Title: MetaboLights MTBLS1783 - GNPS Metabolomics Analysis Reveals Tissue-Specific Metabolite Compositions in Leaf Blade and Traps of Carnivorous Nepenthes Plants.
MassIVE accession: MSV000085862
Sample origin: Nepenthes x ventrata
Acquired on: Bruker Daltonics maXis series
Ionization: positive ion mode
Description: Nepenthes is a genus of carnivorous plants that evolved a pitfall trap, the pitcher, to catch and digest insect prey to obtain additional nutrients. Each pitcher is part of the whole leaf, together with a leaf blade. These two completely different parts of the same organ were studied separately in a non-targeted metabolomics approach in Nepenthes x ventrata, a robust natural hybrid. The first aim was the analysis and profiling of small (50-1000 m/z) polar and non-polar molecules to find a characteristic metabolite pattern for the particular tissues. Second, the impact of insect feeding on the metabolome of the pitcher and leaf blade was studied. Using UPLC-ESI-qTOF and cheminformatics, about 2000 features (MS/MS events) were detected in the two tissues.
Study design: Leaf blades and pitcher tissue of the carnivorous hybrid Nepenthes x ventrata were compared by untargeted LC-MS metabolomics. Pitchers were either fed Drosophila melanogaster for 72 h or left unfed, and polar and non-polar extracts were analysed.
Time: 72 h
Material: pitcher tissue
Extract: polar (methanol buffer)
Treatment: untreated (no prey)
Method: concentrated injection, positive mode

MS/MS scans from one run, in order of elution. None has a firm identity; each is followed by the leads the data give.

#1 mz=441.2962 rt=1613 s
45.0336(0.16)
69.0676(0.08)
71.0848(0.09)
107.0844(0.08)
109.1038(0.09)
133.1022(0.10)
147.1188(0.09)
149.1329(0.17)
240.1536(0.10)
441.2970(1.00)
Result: Tentatively Maxacalcitol, C=C1C(=CC=C2CCCC3(C)C2CCC3C(C)OCCC(C)(C)O)CC(O)CC1O (C26H42O4, [M+Na]+).

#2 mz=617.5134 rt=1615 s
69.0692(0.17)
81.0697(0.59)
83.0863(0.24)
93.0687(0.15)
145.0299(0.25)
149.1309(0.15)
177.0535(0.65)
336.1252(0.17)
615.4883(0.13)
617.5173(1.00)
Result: Low-mass fragments fit 81.0697 C6H9+, 69.0692 C5H9+.

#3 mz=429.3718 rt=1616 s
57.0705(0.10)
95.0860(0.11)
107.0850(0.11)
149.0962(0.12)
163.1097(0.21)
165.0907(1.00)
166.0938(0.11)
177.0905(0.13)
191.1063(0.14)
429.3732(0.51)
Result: Ion formula probably C29H49O2+. Confidence 0.89.
Fragment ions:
  57.0705 C4H9+
  95.0860 C7H11+
  107.0850 C8H11+
  149.0962 C10H13O+
  165.0907 C10H13O2+
  177.0905 C11H13O2+
  191.1063 C12H15O2+
  429.3732 C29H49O2+ (precursor)

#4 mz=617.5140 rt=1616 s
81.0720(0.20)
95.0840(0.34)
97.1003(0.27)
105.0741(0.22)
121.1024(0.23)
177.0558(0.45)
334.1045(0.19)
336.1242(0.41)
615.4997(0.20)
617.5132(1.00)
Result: Ion formula probably C39H69O5+. This scan alone may not settle the call.

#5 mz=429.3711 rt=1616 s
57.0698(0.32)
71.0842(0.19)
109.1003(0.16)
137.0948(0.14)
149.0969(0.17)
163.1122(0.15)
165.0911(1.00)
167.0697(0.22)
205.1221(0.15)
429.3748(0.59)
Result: Low-mass fragments fit 165.0911 C10H13O2+, 57.0698 C4H9+. Candidate ion formulas, none certain: C29H49O2+ (score 0.49, explains 33%).

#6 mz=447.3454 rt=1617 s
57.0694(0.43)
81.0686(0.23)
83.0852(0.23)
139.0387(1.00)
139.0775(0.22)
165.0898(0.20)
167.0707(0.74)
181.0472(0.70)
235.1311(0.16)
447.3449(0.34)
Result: Composition C28H47O4+; not identified further.

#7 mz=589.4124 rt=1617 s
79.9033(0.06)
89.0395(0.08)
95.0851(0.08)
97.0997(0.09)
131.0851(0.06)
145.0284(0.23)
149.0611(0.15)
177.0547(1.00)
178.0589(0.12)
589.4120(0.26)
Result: Low-mass fragments fit 131.0851 C10H11+, 95.0851 C7H11+.

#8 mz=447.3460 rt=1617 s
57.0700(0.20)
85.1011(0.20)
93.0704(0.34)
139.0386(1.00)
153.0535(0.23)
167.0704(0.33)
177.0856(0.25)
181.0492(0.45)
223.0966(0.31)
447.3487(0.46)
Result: Composition C28H47O4+; not identified further. This scan alone may not settle the call.

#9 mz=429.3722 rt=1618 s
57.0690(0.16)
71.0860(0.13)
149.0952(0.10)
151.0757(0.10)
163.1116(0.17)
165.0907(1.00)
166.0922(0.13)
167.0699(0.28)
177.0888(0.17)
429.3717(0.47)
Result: Ion formula probably C29H49O2+. Confidence 0.52.
Fragment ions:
  57.0690 C4H9+
  71.0860 C5H11+
  149.0952 C10H13O+
  151.0757 C9H11O2+
  163.1116 C11H15O+
  165.0907 C10H13O2+
  429.3717 C29H49O2+ (precursor)

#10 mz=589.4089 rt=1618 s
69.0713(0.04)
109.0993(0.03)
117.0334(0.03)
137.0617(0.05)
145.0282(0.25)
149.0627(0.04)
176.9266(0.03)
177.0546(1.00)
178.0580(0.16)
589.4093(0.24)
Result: Ion formula probably C35H57O7+. This scan alone may not settle the call. Confidence 0.77.
Possible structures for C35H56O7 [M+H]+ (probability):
  COc1cc(C=CC(=O)OCC2COC(=O)CCCCCCCCCCCCCCCCCCCCCO2)ccc1O 0.35
  something else 0.65
Fragment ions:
  145.0282 C9H5O2+
  177.0546 C10H9O3+
  589.4093 C35H57O7+ (precursor)

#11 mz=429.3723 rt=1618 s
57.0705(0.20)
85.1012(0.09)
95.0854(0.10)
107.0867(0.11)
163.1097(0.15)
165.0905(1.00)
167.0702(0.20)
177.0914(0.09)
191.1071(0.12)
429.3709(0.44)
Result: Composition C29H49O2+; not identified further. This scan alone may not settle the call. Confidence 0.96.
Fragment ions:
  57.0705 C4H9+
  85.1012 C6H13+
  95.0854 C7H11+
  165.0905 C10H13O2+
  177.0914 C11H13O2+
  191.1071 C12H15O2+
  429.3709 C29H49O2+ (precursor)

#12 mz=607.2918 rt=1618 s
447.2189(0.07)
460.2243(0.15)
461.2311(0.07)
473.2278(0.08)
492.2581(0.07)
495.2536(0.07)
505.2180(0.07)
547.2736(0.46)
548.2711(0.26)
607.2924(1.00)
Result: Losses from the precursor: C2H4O2 to 547.2736.

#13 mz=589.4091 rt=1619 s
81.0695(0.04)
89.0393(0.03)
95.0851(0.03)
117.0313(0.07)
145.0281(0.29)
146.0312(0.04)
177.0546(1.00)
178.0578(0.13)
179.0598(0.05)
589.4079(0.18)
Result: Ion formula probably C35H57O7+. Confidence 0.80.
Fragment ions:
  145.0281 C9H5O2+
  177.0546 C10H9O3+
  589.4079 C35H57O7+ (precursor)

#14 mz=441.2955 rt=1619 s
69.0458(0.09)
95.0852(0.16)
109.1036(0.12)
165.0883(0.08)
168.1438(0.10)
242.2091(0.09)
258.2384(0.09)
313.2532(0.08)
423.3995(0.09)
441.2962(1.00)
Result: Ion formula probably C26H42NaO4+. This scan alone may not settle the call.

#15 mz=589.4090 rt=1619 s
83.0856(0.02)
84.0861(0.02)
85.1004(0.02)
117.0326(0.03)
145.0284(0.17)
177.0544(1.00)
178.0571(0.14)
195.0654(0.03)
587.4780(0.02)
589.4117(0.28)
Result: Ion formula probably C35H57O7+. Confidence 0.80.
Fragment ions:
  145.0284 C9H5O2+
  177.0544 C10H9O3+
  589.4117 C35H57O7+ (precursor)
